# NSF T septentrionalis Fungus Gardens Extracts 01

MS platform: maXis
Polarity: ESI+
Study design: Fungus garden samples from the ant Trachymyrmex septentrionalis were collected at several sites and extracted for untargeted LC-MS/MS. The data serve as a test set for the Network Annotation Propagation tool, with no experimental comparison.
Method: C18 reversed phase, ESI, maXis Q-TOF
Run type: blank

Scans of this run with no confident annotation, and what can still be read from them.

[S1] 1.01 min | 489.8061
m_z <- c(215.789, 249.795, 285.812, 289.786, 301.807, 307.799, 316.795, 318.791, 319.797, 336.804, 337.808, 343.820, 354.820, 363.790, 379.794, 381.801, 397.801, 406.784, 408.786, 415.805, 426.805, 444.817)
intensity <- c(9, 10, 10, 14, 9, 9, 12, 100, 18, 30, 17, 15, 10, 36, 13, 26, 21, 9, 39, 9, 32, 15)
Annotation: Reads as inorganic or metal-containing ion. Estimated probability 0.80.

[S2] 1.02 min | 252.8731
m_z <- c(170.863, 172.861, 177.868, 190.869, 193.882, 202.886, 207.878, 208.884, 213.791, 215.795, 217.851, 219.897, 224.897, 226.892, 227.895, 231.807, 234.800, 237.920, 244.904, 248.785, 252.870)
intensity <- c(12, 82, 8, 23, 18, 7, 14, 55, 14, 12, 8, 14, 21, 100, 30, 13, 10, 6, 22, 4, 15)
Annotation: Reads as inorganic or metal-containing ion. Estimated probability 0.65.

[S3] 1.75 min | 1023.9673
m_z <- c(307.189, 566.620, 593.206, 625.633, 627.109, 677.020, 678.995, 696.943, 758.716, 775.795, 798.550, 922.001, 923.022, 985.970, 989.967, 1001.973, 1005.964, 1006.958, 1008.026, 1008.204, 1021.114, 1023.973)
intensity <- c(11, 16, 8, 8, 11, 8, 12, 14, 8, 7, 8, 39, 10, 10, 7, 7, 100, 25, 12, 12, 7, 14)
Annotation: Tentative composition C68H127O5+.
